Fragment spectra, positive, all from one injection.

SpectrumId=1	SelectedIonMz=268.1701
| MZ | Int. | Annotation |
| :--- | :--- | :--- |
| 158.059 | 8 | C10H8NO+ |
| 159.069 | 32 |  |
| 160.042 | 16 |  |
| 160.074 | 14 |  |
| 172.076 | 100 | C11H10NO+ (loss of C7H12) |
| 173.083 | 19 |  |
| 177.002 | 8 |  |
| 183.067 | 11 |  |
| 184.076 | 11 | C12H10NO+ (loss of C6H12) |
| 210.092 | 19 |  |
Interpretation: Ion C18H22NO+, likely [M+H]+ of C18H21NO; structure open. (p = 0.84). RT 5.8 min.

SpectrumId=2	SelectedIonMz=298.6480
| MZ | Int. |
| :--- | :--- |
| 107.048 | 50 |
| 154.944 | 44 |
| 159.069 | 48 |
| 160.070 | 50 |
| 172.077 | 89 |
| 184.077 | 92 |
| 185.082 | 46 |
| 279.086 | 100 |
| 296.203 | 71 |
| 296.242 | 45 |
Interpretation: No formula scored well. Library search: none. RT 6.5 min.

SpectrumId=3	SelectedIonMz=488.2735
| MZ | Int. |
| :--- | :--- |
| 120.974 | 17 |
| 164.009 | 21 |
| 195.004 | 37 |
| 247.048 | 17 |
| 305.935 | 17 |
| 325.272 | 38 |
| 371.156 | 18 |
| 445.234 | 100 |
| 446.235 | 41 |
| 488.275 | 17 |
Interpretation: A weak lead: LPE 17:1, C22H44NO7P, [M+Na]+. RT 6.6 min.

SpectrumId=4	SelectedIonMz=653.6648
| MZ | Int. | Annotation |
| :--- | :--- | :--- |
| 230.065 | 6 |  |
| 310.308 | 44 | C20H40NO+ |
| 311.314 | 11 | C18H39N4+ |
| 325.320 | 10 | C20H41N2O+ |
| 326.329 | 7 |  |
| 327.336 | 100 | C20H43N2O+ |
| 328.339 | 41 |  |
| 402.797 | 5 |  |
| 453.247 | 6 |  |
| 461.140 | 5 |  |
Interpretation: Ion formula probably C40H85N4O2+. (p = 0.87). RT 6.8 min.

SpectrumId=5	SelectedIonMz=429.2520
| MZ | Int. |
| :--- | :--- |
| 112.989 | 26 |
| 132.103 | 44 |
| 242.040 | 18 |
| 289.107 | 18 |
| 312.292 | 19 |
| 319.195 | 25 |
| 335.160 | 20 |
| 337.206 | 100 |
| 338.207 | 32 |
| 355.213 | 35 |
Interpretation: By mass alone: 132.103 C6H14NO2+. No formula scored well. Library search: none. RT 7.2 min.

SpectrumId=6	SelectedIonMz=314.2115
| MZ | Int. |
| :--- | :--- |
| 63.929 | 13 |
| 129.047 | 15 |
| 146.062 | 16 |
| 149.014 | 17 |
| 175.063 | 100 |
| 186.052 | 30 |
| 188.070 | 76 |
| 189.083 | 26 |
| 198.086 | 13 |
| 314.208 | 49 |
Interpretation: Ion C20H28NO2+, likely [M+H]+ of C20H27NO2; structure open. RT 7.9 min.

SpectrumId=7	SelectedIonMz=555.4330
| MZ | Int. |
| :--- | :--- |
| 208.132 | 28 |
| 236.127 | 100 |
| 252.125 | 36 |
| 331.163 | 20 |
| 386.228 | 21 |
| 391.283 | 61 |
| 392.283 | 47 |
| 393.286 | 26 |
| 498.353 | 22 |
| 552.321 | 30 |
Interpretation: No formula scored well. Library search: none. RT 9.8 min.

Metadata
Source given for the study: Homo sapiens
Instrument: maXis
Preparation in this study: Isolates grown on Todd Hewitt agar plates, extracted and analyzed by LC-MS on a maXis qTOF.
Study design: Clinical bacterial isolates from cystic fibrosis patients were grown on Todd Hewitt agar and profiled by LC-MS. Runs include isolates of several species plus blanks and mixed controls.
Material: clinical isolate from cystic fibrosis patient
Medium: Todd Hewitt agar
Data set: CF Strains Todd Hewitt Agar
